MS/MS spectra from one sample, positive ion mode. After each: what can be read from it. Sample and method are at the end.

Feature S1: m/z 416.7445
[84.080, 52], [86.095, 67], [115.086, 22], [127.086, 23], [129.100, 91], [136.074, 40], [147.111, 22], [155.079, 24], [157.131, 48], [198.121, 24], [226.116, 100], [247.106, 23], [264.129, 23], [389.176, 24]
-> Low-mass fragments fit 84.080 C5H10N+. Often a marker: 84.080 (lysine or pipecolate immonium); isomers are possible. Eluted at 186 s.

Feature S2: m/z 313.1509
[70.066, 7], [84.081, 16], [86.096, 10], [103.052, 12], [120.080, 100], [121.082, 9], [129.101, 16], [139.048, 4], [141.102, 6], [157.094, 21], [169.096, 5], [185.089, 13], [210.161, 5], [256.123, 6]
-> Best ion formula, uncertain: C13H21N4O5+. The call may need more than this one scan. Eluted at 194 s.
Peak assignments: 210.161 C11H20N3O+ (loss of C2HNO4); 169.096 C8H13N2O2+ (loss of C5H8N2O3); 141.102 C7H13N2O+ (loss of C6H8N2O4); 86.096 C5H12N+; 84.081 C5H10N+; 70.066 C4H8N+

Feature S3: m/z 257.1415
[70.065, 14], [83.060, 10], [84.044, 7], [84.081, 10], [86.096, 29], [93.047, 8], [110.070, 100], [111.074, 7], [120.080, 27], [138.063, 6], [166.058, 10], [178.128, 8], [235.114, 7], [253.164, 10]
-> Low-mass fragments fit 86.096 C5H12N+, 84.081 C5H10N+, 84.044 C4H6NO+, 83.060 C4H7N2+, 70.065 C4H8N+. Often a marker: 86.096 (leucine or isoleucine immonium); isomers are possible. Eluted at 172 s.

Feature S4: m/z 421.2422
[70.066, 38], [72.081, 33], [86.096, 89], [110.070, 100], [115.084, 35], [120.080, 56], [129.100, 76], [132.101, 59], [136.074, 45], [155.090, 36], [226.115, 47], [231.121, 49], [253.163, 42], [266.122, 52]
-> Low-mass fragments fit 86.096 C5H12N+, 72.081 C4H10N+. Often a marker: 86.096 (leucine or isoleucine immonium); isomers are possible. Eluted at 189 s.

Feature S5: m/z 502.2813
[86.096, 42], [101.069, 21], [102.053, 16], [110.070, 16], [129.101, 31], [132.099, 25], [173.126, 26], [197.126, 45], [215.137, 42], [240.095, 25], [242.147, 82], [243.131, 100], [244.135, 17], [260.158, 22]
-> Low-mass fragments fit 86.096 C5H12N+. Often a marker: 86.096 (leucine or isoleucine immonium); isomers are possible. Eluted at 172 s.

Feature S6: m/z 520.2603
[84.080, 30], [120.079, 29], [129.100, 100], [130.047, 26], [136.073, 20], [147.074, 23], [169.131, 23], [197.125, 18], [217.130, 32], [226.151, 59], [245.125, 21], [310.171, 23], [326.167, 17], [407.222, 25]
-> Low-mass fragments fit 84.080 C5H10N+. Often a marker: 84.080 (lysine or pipecolate immonium); isomers are possible. Eluted at 184 s.

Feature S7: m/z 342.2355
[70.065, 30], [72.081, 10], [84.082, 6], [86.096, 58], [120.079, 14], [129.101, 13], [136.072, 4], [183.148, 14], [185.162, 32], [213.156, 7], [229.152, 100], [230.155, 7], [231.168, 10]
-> Low-mass fragments fit 86.096 C5H12N+, 72.081 C4H10N+, 70.065 C4H8N+. Often a marker: 86.096 (leucine or isoleucine immonium), 70.065 (proline immonium); isomers are possible. Eluted at 193 s.

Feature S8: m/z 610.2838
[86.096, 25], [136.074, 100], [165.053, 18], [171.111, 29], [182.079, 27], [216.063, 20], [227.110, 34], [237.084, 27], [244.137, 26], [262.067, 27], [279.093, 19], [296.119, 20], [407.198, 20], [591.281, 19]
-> [M+Na]+ of C29H41N5O8; a weak lead is CC(C)C(NC(=O)C1CCCN1)C(=O)NC(CCC(=O)O)C(=O)N1CCCC1C(=O)NC(Cc1ccccc1)C(=O)O or something close to it. Another ion of the same compound would help confirm this. Eluted at 194 s.
Peak assignments: 296.119 C8H18N5O7+; 279.093 C8H15N4O7+; 244.137 C7H19N5NaO3+; 237.084 C9H14N2NaO4+; 216.063 C10H11NNaO3+; 182.079 C7H13NNaO3+; 171.111 C6H16N2NaO2+; 165.053 C7H7N3O2+•; 136.074 C6H11NNaO+; 86.096 C5H12N+

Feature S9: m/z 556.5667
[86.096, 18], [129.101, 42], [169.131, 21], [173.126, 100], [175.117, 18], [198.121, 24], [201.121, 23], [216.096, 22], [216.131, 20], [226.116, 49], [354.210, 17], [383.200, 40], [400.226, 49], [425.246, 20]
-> Low-mass fragments fit 86.096 C5H12N+. Often a marker: 86.096 (leucine or isoleucine immonium); isomers are possible. Eluted at 189 s.

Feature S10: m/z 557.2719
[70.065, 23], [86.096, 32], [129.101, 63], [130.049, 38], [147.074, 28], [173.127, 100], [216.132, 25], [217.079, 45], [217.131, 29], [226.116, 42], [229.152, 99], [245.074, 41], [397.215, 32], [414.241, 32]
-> Low-mass fragments fit 70.065 C4H8N+. Often a marker: 70.065 (proline immonium); isomers are possible. Eluted at 192 s.

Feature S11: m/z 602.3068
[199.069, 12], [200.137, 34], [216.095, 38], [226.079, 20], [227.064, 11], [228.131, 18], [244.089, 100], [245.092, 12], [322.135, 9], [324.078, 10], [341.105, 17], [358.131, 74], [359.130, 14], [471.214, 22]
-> No annotation. Eluted at 187 s.

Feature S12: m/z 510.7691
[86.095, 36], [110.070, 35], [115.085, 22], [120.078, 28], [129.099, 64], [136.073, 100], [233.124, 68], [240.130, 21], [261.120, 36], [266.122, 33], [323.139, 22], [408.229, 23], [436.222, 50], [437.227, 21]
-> Not annotated. Eluted at 198 s.

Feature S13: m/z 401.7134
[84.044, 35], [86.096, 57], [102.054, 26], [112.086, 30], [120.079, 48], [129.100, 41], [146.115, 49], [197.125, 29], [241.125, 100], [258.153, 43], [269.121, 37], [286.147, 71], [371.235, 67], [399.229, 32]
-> Low-mass fragments fit 84.044 C4H6NO+. Often a marker: 84.044 (glutamate or glutamine fragment); isomers are possible. Eluted at 196 s.

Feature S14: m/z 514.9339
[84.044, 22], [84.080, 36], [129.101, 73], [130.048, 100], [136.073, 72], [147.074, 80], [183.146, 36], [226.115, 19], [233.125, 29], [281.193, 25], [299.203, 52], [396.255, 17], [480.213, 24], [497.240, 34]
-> Low-mass fragments fit 84.080 C5H10N+. Often a marker: 84.080 (lysine or pipecolate immonium); isomers are possible. Eluted at 180 s.

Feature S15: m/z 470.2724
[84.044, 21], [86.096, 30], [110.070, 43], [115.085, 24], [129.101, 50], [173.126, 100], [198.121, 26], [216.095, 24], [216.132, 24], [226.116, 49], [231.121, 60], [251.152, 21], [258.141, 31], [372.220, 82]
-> Low-mass fragments fit 86.096 C5H12N+. Often a marker: 86.096 (leucine or isoleucine immonium); isomers are possible. Eluted at 175 s.

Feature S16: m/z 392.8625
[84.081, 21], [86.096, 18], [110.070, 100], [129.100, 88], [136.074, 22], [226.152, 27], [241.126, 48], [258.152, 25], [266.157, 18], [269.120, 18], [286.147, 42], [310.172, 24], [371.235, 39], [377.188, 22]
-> Low-mass fragments fit 86.096 C5H12N+, 84.081 C5H10N+. Often a marker: 86.096 (leucine or isoleucine immonium), 84.081 (lysine or pipecolate immonium); isomers are possible. Eluted at 174 s.

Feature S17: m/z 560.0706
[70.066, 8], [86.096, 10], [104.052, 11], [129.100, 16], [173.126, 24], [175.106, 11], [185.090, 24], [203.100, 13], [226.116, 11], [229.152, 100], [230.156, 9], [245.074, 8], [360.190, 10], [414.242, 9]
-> Low-mass fragments fit 86.096 C5H12N+, 70.066 C4H8N+. Eluted at 193 s.

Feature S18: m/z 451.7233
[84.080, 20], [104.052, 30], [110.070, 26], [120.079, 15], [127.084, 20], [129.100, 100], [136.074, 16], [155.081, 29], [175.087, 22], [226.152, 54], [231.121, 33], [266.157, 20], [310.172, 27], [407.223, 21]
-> Low-mass fragments fit 84.080 C5H10N+. Often a marker: 84.080 (lysine or pipecolate immonium); isomers are possible. Eluted at 175 s.

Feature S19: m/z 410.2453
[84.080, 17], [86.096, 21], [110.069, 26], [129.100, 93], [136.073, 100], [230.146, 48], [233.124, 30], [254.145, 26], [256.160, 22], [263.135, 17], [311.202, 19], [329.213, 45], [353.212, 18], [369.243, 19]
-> No confident match or formula. Eluted at 199 s.

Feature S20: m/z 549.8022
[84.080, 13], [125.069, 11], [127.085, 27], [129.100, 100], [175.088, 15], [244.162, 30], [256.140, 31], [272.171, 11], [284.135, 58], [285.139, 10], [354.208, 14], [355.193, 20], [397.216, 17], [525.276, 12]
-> Low-mass fragments fit 84.080 C5H10N+. Eluted at 180 s.

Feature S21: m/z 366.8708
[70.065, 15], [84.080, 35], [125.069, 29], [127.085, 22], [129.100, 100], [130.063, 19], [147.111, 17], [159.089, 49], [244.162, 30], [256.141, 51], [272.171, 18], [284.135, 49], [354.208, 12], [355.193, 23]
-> Low-mass fragments fit 84.080 C5H10N+, 70.065 C4H8N+. Often a marker: 84.080 (lysine or pipecolate immonium), 70.065 (proline immonium); isomers are possible. Eluted at 179 s.

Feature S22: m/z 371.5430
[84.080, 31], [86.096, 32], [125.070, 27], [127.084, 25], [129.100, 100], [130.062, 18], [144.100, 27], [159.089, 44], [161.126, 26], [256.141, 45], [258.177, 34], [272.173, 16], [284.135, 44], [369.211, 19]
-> Low-mass fragments fit 84.080 C5H10N+. Often a marker: 84.080 (lysine or pipecolate immonium); isomers are possible. Eluted at 188 s.

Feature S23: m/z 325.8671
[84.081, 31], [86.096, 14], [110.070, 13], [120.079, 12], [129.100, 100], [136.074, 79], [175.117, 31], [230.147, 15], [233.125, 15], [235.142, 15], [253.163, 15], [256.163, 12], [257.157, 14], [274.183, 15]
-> Low-mass fragments fit 86.096 C5H12N+, 84.081 C5H10N+. Often a marker: 84.081 (lysine or pipecolate immonium); isomers are possible. Eluted at 174 s.

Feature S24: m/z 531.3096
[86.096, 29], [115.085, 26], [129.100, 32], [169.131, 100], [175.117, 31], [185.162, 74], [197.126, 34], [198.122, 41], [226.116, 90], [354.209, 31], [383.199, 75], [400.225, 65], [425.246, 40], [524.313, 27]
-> Low-mass fragments fit 86.096 C5H12N+. Often a marker: 86.096 (leucine or isoleucine immonium); isomers are possible. Eluted at 189 s.

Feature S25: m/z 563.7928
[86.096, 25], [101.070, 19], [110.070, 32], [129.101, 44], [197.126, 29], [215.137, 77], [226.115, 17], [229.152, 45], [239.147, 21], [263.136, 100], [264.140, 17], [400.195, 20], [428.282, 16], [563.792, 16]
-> Low-mass fragments fit 86.096 C5H12N+. Often a marker: 86.096 (leucine or isoleucine immonium); isomers are possible. Eluted at 191 s.

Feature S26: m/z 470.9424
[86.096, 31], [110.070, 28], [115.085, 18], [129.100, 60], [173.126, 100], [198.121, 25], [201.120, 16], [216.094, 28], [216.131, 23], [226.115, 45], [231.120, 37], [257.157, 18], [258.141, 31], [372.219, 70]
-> Low-mass fragments fit 86.096 C5H12N+. Often a marker: 86.096 (leucine or isoleucine immonium); isomers are possible. Eluted at 178 s.

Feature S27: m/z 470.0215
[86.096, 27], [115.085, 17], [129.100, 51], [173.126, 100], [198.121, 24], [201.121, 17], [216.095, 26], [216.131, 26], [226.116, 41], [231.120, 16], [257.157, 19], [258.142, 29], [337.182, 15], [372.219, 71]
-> Low-mass fragments fit 86.096 C5H12N+. Often a marker: 86.096 (leucine or isoleucine immonium); isomers are possible. Eluted at 177 s.

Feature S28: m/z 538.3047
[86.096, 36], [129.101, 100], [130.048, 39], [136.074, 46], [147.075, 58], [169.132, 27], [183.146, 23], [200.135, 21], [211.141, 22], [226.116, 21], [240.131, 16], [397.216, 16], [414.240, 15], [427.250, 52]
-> Low-mass fragments fit 86.096 C5H12N+. Often a marker: 86.096 (leucine or isoleucine immonium); isomers are possible. Eluted at 192 s.

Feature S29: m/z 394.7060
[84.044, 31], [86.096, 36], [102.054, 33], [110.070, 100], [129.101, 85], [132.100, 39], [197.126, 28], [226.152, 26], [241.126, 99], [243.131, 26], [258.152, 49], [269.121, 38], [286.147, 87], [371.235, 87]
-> Low-mass fragments fit 86.096 C5H12N+, 84.044 C4H6NO+. Often a marker: 86.096 (leucine or isoleucine immonium), 84.044 (glutamate or glutamine fragment); isomers are possible. Eluted at 173 s.

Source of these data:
Organism or sample type: Mus musculus
Mass spectrometer: impact
Preparation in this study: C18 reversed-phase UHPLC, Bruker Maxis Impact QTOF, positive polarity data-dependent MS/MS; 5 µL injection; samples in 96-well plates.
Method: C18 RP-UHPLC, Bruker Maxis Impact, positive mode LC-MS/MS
Tags: GNPS, Metabolomics, mus musculus
MassIVE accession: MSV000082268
